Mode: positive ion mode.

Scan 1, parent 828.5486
mz:146.9811 ab:16 C2H5NaO4P+; mz:184.0723 ab:100; mz:300.2885 ab:9 C18H38NO2+; mz:645.4791 ab:27; mz:646.5014 ab:9; mz:650.6419 ab:15; mz:668.6512 ab:15; mz:769.4767 ab:24 C43H71NaO8P+ (loss of C3H9N); mz:825.5471 ab:9; mz:828.5521 ab:68 C46H80NNaO8P+ precursor
Annotation: Tentative composition C46H80NNaO8P+. Another ion of the same compound would help confirm this. Estimated probability 0.80. Eluted at 667 s.

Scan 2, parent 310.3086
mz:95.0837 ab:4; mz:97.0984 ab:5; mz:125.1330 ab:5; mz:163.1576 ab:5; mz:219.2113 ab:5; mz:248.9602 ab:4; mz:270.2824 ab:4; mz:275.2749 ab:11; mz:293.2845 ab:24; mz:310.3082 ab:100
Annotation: Tentative composition C20H40NO+. A better scan would help confirm this. Eluted at 668 s.

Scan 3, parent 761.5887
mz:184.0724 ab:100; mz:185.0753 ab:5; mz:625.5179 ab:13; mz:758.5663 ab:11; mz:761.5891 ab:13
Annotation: Probably PC 34:1, C42H82NO8P, as [M+H]+. What was isolated is the M+1 isotope of that ion. Estimated probability 0.78. Eluted at 676 s.

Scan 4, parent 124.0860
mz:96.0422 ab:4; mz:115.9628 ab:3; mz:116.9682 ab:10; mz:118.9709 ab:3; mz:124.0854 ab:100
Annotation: Tentative composition C6H10N3+. A better scan would help confirm this. Eluted at 677 s.

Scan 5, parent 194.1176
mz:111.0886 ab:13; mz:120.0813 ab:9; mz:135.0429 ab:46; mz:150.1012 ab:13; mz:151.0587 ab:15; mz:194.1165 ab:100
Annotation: Tentative composition C11H16NO2+. Eluted at 681 s.

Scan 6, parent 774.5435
mz:184.0719 ab:100 C5H15NO4P+; mz:385.2716 ab:60 C25H37O3+; mz:386.2757 ab:13; mz:390.2783 ab:18 C27H36NO+; mz:633.5176 ab:17; mz:634.5352 ab:7; mz:771.5721 ab:8; mz:771.6076 ab:7; mz:772.5822 ab:22; mz:774.5423 ab:45 C45H77NO7P+ precursor
Annotation: Tentative composition C45H77NO7P+. Estimated probability 0.80. Eluted at 683 s.

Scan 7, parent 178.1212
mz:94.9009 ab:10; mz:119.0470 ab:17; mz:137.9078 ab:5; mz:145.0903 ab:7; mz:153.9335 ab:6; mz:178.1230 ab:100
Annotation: Tentative composition C11H16NO+. A better scan would help confirm this. Eluted at 684 s.

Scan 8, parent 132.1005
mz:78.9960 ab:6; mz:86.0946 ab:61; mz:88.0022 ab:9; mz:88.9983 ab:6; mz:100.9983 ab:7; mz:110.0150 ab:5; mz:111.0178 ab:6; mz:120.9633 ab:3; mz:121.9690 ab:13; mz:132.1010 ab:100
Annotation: Mass differences fit CH2O2 to 86.0946. Eluted at 688 s.

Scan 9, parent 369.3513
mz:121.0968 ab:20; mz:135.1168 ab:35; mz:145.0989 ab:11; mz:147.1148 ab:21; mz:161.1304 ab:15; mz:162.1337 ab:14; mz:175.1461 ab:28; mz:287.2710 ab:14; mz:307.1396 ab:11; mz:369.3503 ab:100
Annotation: [M+H-H2O]+ of C27H46O; a weak lead is Cholesterol, CC(C)CCCC(C)C1CCC2C3CC=C4CC(O)CCC4(C)C3CCC12C or something close to it. Eluted at 691 s.

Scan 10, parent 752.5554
mz:146.9811 ab:24; mz:184.0718 ab:100 C5H15NO4P+; mz:361.2712 ab:48 C23H37O3+; mz:392.2948 ab:24 C27H38NO+; mz:609.5225 ab:50 C41H69O3+; mz:610.5251 ab:21; mz:611.5432 ab:18; mz:697.4752 ab:16; mz:750.5485 ab:69; mz:752.5574 ab:52 C43H79NO7P+ precursor
Annotation: Tentative composition C43H79NO7P+. Estimated probability 0.55. Eluted at 691 s.

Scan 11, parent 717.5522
mz:184.0728 ab:100 C5H15NO4P+; mz:575.5044 ab:11; mz:576.5043 ab:9; mz:717.5564 ab:25 C39H78N2O7P+ precursor
Annotation: Tentative composition C39H78N2O7P+. Eluted at 698 s.

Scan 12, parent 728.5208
mz:146.9798 ab:40; mz:184.0727 ab:44; mz:361.2720 ab:4 C23H37O3+; mz:523.4708 ab:14 C33H63O4+; mz:545.4542 ab:16; mz:546.4598 ab:4; mz:669.4444 ab:18 C35H67NaO8P+ (loss of C3H9N); mz:670.4441 ab:9; mz:725.5310 ab:8; mz:728.5192 ab:100 C38H76NNaO8P+ precursor
Annotation: Tentative composition C38H76NNaO8P+. Likely class: Glycerophospholipids. Estimated probability 0.71. Eluted at 701 s.

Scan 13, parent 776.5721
mz:146.9813 ab:22; mz:184.0723 ab:100 C5H15NO4P+; mz:387.2887 ab:12 C25H39O3+; mz:575.5065 ab:8; mz:597.4838 ab:19; mz:599.5059 ab:7; mz:721.4781 ab:19; mz:723.4929 ab:7; mz:774.5771 ab:7; mz:776.5710 ab:50 C42H83NO9P+ precursor
Annotation: Tentative composition C42H83NO9P+. Estimated probability 0.62. Eluted at 731 s.

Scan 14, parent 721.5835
mz:125.0009 ab:6; mz:184.0721 ab:100 C5H15NO4P+; mz:185.0762 ab:9; mz:186.0804 ab:4; mz:685.4355 ab:19; mz:718.5629 ab:4; mz:721.5871 ab:21 C39H82N2O7P+ precursor
Annotation: Ion C39H82N2O7P+, likely [M+H]+ of C39H81N2O7P; structure open. A better scan would help confirm this. Estimated probability 0.79. Eluted at 736 s.

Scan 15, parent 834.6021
mz:124.9999 ab:7 C2H6O4P+; mz:146.9813 ab:11; mz:184.0724 ab:100 C5H15NO4P+; mz:649.5129 ab:8; mz:651.5363 ab:27; mz:652.5297 ab:10; mz:773.5005 ab:8; mz:831.5743 ab:7; mz:832.5823 ab:29; mz:834.5995 ab:18 C48H85NO8P+ precursor
Annotation: Probably PC 40:6, C48H84NO8P, as [M+H]+. Estimated probability 0.74. Eluted at 738 s.

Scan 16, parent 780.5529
mz:146.9808 ab:50 C2H5NaO4P+; mz:184.0720 ab:100; mz:575.4997 ab:10; mz:597.4864 ab:25 C39H65O4+; mz:598.4860 ab:9; mz:599.4974 ab:13; mz:721.4766 ab:22 C39H71NaO8P+ (loss of C3H9N); mz:722.4823 ab:9; mz:723.4921 ab:15; mz:780.5511 ab:87 C42H80NNaO8P+ precursor
Annotation: Tentative composition C42H80NNaO8P+. Estimated probability 0.62. Eluted at 740 s.

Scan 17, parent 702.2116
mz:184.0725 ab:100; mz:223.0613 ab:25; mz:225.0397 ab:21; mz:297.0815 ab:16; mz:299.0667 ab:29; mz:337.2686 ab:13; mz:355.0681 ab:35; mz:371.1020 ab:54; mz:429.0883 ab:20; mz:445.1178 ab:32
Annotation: Reads as siloxane background ion. A better scan would help confirm this. Estimated probability 0.93. Eluted at 745 s.

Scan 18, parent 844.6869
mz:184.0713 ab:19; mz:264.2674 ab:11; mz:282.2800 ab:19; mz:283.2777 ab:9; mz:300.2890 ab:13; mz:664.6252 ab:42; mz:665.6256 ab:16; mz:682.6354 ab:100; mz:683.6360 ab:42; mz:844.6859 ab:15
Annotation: Composition C48H94NO10+; not identified further. A better scan would help confirm this. Eluted at 745 s.

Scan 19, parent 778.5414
mz:86.0962 ab:7 C5H12N+; mz:146.9806 ab:27; mz:184.0724 ab:100 C5H15NO4P+; mz:575.4987 ab:7 C37H67O4+; mz:577.5188 ab:9; mz:597.4849 ab:18; mz:599.4997 ab:9 C39H67O4+; mz:721.4780 ab:19 C41H70O8P+ (loss of C3H7N); mz:723.4916 ab:19 C41H72O8P+ (loss of C3H5N); mz:778.5452 ab:14
Annotation: Ion C44H77NO8P+, likely [M+H]+ of C44H76NO8P; structure open. Estimated probability 0.89. Eluted at 749 s.

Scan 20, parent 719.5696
mz:87.0422 ab:4; mz:184.0724 ab:100 C5H15NO4P+; mz:185.0760 ab:10; mz:719.5713 ab:31 C39H80N2O7P+ precursor
Annotation: Ion C39H80N2O7P+, likely [M+H]+ of C39H79N2O7P; structure open. Estimated probability 0.89. Eluted at 749 s.

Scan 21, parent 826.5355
mz:146.9817 ab:31; mz:184.0714 ab:100 C5H15NO4P+; mz:621.4927 ab:17; mz:643.4642 ab:46 C36H68O7P+; mz:644.4761 ab:15; mz:767.4584 ab:23 C45H68O8P+ (loss of C3H9N); mz:768.4619 ab:26; mz:822.6331 ab:17; mz:824.5477 ab:27; mz:826.5355 ab:83 C48H77NO8P+ precursor
Annotation: Probably PC 40:9;O, C48H78NO9P, as [M+H-H2O]+. Estimated probability 0.74. Eluted at 757 s.

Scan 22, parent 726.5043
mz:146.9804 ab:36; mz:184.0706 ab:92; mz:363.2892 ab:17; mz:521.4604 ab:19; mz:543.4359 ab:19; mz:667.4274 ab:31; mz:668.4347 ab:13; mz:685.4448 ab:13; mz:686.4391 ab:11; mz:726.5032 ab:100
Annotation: Tentative composition C40H73NO8P+. A better scan would help confirm this. Eluted at 765 s.

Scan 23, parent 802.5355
mz:146.9807 ab:33; mz:184.0729 ab:56 C5H15NO4P+; mz:489.2379 ab:9 C27H38O6P+; mz:619.4672 ab:41; mz:620.4713 ab:21; mz:623.5001 ab:9; mz:625.5142 ab:15; mz:743.4638 ab:17 C43H68O8P+ (loss of C3H9N); mz:749.5057 ab:16 C43H74O8P+ (loss of C3H3N); mz:802.5362 ab:100 C46H77NO8P+ precursor
Annotation: Probably PC 38:8, C46H76NO8P, as [M+H]+. Estimated probability 0.74. Eluted at 775 s.

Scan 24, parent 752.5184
mz:146.9807 ab:30 C2H5NaO4P+; mz:184.0731 ab:45; mz:547.4653 ab:11 C33H64NaO4+; mz:569.4586 ab:15; mz:570.4653 ab:11; mz:693.4501 ab:16; mz:694.4431 ab:10; mz:694.5060 ab:7; mz:750.5453 ab:9; mz:752.5201 ab:100 C40H76NNaO8P+ precursor
Annotation: Tentative composition C40H76NNaO8P+. Likely class: Glycerophospholipids. Estimated probability 0.74. Eluted at 777 s.

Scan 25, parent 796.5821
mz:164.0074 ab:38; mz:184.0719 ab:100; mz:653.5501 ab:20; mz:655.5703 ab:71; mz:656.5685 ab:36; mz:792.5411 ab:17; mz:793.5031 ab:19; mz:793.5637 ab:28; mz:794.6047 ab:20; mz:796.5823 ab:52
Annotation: Composition C45H83NO8P+; not identified further. Eluted at 778 s.

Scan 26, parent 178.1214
mz:91.0524 ab:5; mz:95.0827 ab:6; mz:119.0489 ab:29 C8H7O+ (loss of C3H9N); mz:137.9228 ab:5; mz:138.0952 ab:6; mz:178.1202 ab:100 C11H16NO+ precursor
Annotation: Tentative composition C11H16NO+. Estimated probability 0.85. Eluted at 780 s.

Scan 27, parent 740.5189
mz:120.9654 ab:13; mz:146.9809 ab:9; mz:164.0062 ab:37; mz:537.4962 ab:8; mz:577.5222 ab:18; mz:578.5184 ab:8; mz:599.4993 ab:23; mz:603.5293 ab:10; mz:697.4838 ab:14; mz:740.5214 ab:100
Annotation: Mass differences fit C2H8NO4P to 599.4993. Eluted at 781 s.

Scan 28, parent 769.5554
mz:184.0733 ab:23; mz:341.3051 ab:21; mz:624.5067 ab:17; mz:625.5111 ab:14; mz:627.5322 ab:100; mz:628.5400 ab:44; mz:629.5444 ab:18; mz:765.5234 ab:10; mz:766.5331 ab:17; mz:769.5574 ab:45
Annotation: Composition C43H79NO8P+; not identified further. Likely class: Glycerophospholipids. What was isolated is the M+1 isotope of that ion. Estimated probability 0.92. Eluted at 786 s.

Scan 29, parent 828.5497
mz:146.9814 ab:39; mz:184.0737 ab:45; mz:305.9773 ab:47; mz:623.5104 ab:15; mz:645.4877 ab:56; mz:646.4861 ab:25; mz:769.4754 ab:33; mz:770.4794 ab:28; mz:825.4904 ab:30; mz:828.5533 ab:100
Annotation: Mass differences fit C3H9N to 769.4754. Eluted at 790 s.

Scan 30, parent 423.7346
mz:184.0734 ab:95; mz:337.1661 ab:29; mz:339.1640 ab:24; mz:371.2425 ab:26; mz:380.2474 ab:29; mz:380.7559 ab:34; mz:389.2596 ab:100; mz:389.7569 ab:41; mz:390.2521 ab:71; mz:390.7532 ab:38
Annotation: Unassigned. Eluted at 794 s.

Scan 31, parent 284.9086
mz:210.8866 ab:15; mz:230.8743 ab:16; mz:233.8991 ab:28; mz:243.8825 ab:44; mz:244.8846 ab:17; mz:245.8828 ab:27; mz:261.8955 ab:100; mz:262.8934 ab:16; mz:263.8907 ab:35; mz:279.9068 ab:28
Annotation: Reads as inorganic or metal-containing ion. A better scan would help confirm this. Estimated probability 0.73. Eluted at 798 s.

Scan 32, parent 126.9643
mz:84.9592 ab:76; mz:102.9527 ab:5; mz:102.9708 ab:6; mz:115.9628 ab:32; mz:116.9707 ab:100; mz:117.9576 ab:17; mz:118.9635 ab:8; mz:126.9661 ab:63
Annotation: Reads as inorganic or metal-containing ion. Estimated probability 0.80. Eluted at 800 s.

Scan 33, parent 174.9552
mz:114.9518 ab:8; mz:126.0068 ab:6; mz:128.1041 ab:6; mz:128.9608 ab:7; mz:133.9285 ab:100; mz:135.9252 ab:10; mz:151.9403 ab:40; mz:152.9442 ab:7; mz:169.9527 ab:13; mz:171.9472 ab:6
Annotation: Reads as inorganic or metal-containing ion. Estimated probability 0.80. Eluted at 800 s.

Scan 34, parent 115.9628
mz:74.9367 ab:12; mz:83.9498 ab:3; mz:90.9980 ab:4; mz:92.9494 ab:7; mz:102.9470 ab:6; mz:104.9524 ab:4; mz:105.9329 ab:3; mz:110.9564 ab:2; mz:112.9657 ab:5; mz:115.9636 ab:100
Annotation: Reads as inorganic or metal-containing ion. A better scan would help confirm this. Estimated probability 0.76. Eluted at 801 s.

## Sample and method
Organism or sample type: Mus musculus
Mass spectrometer: Bruker impact HD (Q-TOF)
Time: embryonic day 15.5
Title: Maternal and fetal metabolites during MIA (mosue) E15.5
